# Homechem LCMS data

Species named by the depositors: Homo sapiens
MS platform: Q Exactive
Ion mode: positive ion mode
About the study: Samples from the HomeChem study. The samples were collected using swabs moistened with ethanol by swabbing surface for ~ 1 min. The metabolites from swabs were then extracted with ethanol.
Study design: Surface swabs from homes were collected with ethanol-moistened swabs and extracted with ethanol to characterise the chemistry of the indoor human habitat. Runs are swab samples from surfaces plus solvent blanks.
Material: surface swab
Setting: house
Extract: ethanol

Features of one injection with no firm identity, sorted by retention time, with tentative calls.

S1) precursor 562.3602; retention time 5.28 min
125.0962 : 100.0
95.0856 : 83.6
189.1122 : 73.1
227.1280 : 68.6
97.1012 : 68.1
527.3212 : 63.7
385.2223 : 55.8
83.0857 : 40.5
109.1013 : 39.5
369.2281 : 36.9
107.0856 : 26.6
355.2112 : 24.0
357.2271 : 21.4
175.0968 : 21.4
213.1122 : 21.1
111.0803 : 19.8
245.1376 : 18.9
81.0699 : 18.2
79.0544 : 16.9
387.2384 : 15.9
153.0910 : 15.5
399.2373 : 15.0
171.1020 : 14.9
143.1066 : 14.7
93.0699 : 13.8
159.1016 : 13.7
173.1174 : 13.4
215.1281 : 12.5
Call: Tentative composition C28H52NO10+.

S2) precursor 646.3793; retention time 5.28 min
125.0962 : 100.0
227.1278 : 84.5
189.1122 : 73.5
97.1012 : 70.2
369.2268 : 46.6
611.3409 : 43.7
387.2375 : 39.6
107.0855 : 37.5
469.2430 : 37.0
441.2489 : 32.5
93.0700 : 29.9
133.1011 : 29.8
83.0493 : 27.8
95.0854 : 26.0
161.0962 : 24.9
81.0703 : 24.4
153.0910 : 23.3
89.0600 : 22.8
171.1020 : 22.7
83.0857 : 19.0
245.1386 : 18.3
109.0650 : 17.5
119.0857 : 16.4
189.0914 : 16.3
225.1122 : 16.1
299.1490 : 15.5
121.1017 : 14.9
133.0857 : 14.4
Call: Mass differences fit H2O + NH3 to 611.3409. Tentative composition C32H56NO12+. This ion alone may not settle the call. Confidence 0.79.

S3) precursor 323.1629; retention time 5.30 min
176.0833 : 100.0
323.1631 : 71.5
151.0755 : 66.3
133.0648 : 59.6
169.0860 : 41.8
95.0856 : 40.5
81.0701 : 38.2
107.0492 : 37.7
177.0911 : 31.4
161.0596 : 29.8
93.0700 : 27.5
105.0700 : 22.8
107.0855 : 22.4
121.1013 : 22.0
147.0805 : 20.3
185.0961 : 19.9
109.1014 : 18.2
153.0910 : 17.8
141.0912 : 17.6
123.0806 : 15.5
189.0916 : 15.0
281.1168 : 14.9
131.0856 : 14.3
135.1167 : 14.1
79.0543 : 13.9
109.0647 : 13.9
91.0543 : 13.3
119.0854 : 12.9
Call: Mass differences fit C3H6 to 281.1168. Fragments with one fitting formula: 121.1013 C9H13+, 109.1014 C8H13+, 107.0855 C8H11+, 107.0492 C7H7O+, 105.0700 C8H9+, 95.0856 C7H11+, 93.0700 C7H9+, 81.0701 C6H9+. Formula candidates: C21H23O3+ 0.40. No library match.

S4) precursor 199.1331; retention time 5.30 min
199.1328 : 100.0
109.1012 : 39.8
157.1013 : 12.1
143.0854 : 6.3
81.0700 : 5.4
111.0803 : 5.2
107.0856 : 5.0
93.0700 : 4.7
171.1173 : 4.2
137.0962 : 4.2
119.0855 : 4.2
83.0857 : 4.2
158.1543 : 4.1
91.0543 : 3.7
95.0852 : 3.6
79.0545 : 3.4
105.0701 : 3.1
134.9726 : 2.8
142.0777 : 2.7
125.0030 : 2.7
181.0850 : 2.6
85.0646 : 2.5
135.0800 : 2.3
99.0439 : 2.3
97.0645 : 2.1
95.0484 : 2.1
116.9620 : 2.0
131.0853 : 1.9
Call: C11H19O3+; most likely C11H18O3 as [M+H]+. No structure assigned. Confidence 0.88.

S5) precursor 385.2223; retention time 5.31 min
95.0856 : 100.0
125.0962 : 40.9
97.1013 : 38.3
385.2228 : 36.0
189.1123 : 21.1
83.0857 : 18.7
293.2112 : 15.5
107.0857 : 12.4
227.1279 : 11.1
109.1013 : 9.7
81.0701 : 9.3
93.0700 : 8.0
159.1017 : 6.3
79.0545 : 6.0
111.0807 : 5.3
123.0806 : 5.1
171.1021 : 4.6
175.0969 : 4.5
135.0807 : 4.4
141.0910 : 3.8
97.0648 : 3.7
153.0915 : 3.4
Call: Fragments with one fitting formula: 125.0962 C8H13O+, 109.1013 C8H13+, 107.0857 C8H11+, 97.1013 C7H13+, 95.0856 C7H11+, 93.0700 C7H9+, 83.0857 C6H11+, 81.0701 C6H9+. Formula candidates: C20H33O7+ 0.90. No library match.

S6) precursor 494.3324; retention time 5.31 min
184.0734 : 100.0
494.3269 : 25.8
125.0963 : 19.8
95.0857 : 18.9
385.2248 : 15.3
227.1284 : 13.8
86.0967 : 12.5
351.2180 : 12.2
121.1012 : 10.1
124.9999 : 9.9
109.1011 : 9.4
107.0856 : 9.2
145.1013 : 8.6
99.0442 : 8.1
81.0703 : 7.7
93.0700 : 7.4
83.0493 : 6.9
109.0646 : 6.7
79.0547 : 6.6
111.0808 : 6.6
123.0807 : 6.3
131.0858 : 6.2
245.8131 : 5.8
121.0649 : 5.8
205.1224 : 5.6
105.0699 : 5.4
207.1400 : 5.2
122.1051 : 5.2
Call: Fragments with one fitting formula: 145.1013 C11H13+, 125.0963 C8H13O+, 121.1012 C9H13+, 109.1011 C8H13+, 107.0856 C8H11+, 99.0442 C5H7O2+, 95.0857 C7H11+, 86.0967 C5H12N+. No confident formula. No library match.

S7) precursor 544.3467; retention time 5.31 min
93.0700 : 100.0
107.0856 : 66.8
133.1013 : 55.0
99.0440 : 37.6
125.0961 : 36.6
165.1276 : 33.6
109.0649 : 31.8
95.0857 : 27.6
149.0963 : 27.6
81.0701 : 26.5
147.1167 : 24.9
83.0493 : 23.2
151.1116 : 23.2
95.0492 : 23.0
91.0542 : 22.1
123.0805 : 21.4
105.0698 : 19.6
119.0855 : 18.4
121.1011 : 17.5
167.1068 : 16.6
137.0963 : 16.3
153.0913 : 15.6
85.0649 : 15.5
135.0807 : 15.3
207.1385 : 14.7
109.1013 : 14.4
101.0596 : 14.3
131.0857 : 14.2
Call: Tentative composition C28H50NO9+. This ion alone may not settle the call. Confidence 0.74.

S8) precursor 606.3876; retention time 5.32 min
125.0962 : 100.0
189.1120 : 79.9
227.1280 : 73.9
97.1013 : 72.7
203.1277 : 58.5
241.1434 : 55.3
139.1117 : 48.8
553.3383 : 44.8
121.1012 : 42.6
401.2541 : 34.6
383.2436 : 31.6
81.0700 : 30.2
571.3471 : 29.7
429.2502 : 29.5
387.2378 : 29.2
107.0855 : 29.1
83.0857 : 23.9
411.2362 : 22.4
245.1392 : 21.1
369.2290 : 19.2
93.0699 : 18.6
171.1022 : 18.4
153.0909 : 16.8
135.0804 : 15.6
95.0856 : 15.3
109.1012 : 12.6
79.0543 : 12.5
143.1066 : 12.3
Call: Tentative composition C30H56NO11+.

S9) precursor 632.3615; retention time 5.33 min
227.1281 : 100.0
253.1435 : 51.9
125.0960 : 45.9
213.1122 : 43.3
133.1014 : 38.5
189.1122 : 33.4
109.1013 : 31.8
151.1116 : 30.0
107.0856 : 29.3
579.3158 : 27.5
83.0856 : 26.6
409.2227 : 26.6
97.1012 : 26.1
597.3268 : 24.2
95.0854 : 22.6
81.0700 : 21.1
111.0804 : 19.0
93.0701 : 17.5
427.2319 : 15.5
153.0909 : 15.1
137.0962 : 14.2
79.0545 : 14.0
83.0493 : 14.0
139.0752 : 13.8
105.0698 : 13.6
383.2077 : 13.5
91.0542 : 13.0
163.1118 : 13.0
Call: Fragments with one fitting formula: 151.1116 C10H15O+, 133.1014 C10H13+, 125.0960 C8H13O+, 109.1013 C8H13+, 107.0856 C8H11+, 97.1012 C7H13+, 95.0854 C7H11+, 83.0856 C6H11+. Formula candidates: C35H54NO7S+ 0.33; C31H54NO12+ 0.16. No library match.

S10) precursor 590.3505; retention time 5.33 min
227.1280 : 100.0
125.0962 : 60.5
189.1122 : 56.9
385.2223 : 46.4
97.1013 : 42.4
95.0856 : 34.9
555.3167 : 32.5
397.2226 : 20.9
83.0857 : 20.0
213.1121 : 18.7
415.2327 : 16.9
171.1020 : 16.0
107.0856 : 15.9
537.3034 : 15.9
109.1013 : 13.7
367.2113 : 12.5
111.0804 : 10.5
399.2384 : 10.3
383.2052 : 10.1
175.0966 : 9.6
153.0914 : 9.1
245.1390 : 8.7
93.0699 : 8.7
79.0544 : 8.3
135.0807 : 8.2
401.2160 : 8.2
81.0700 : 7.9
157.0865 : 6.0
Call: Fragments with one fitting formula: 171.1020 C9H15O3+, 125.0962 C8H13O+, 111.0804 C7H11O+, 109.1013 C8H13+, 107.0856 C8H11+, 97.1013 C7H13+, 95.0856 C7H11+, 83.0857 C6H11+. No confident formula. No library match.

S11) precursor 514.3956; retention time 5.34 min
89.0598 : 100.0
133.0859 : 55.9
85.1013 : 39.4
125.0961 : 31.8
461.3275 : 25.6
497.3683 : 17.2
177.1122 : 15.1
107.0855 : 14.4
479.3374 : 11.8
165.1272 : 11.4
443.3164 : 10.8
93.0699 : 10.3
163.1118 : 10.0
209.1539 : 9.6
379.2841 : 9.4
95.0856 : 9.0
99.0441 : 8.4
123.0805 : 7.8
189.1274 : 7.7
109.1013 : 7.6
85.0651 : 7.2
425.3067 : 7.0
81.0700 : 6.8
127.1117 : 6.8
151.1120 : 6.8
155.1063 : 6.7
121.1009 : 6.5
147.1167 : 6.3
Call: Mass differences fit NH3 to 497.3683. [M+NH4]+ of C25H52O9; best candidate, uncertain: CCCCCCCCCOCCOCCOCCOCCOCCOCCOCCOCCO. Likely class: Organooxygen compounds. This scan alone may not settle the call. Confidence 0.51.
Structure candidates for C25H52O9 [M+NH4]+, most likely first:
  CCCCCCCCCOCCOCCOCCOCCOCCOCCOCCOCCO 51%
  something else 49%

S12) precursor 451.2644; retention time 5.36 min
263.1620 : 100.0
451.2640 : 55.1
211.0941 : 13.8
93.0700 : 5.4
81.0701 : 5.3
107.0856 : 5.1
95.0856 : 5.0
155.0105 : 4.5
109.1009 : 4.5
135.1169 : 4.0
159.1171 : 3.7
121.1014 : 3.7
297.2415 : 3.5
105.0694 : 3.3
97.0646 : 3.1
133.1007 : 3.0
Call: Fragments with one fitting formula: 107.0856 C8H11+, 95.0856 C7H11+, 93.0700 C7H9+, 81.0701 C6H9+. No confident formula. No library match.

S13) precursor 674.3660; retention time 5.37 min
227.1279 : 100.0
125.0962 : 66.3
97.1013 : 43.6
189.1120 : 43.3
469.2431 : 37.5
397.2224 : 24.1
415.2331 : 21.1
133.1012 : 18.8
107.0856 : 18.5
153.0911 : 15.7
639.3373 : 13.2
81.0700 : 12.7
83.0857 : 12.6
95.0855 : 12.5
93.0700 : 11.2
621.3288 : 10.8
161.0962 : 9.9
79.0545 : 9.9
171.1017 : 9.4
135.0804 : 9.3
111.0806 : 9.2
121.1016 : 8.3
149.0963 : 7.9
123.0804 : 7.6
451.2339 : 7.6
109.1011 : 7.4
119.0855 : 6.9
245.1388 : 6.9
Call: Fragments with one fitting formula: 133.1012 C10H13+, 125.0962 C8H13O+, 107.0856 C8H11+, 97.1013 C7H13+, 95.0855 C7H11+, 93.0700 C7H9+, 83.0857 C6H11+, 81.0700 C6H9+. Formula candidates: C33H57NO11P+ 0.47. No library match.

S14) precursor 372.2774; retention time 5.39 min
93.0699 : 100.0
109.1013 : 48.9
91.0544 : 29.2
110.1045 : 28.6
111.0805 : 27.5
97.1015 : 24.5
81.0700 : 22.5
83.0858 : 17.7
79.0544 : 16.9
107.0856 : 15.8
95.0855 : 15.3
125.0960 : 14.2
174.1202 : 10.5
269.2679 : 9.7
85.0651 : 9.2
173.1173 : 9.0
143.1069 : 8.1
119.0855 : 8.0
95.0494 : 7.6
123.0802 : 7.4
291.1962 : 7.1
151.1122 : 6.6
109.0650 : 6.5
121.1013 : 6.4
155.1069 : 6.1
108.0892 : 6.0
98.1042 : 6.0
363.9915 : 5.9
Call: Fragments with one fitting formula: 111.0805 C7H11O+, 109.1013 C8H13+, 97.1015 C7H13+, 93.0699 C7H9+, 91.0544 C7H7+, 83.0858 C6H11+, 81.0700 C6H9+, 79.0544 C6H7+. No confident formula. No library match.

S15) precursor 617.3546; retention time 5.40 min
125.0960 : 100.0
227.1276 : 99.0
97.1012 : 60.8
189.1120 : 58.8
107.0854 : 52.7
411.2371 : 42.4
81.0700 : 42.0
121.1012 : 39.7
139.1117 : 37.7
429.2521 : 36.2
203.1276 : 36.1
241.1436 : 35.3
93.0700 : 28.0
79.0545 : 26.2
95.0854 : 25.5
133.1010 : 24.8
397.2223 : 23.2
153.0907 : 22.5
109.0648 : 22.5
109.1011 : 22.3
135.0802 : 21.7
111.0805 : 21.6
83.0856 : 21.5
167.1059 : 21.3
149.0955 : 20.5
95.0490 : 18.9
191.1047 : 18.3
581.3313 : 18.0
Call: Tentative composition C31H53O12+. This ion alone may not settle the call. Confidence 0.68.

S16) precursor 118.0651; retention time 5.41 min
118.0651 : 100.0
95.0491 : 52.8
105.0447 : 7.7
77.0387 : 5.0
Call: Tentative composition C8H8N+.

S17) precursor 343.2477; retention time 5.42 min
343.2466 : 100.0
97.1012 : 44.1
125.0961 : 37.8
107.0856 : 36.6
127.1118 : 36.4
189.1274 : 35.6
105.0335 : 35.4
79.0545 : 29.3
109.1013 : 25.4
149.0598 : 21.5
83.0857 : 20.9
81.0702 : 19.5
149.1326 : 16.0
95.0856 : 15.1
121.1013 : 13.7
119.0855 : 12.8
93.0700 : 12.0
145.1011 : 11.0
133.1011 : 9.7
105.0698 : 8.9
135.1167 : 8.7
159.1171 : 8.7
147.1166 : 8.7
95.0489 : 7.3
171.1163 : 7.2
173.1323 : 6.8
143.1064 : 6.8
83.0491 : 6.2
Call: Tentative composition C19H35O5+.

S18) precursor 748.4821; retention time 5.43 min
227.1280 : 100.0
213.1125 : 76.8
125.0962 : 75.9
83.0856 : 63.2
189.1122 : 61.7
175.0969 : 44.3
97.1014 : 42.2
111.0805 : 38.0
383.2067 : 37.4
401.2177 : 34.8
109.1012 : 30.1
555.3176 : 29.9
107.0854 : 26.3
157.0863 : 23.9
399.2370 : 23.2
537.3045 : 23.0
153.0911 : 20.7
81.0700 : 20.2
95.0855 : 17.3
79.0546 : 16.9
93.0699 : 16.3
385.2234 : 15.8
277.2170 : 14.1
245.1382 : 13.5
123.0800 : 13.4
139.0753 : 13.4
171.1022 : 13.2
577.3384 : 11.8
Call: C38H70NO13+; most likely C38H66O13 as [M+NH4]+. No structure assigned. Confidence 0.77.

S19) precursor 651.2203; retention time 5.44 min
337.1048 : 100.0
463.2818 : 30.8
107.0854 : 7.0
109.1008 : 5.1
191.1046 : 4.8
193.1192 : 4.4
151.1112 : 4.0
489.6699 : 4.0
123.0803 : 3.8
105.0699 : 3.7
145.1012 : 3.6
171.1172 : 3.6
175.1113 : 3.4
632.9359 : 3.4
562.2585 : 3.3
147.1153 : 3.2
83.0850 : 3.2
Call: Tentative composition C36H36NaO10+. Confidence 0.72.
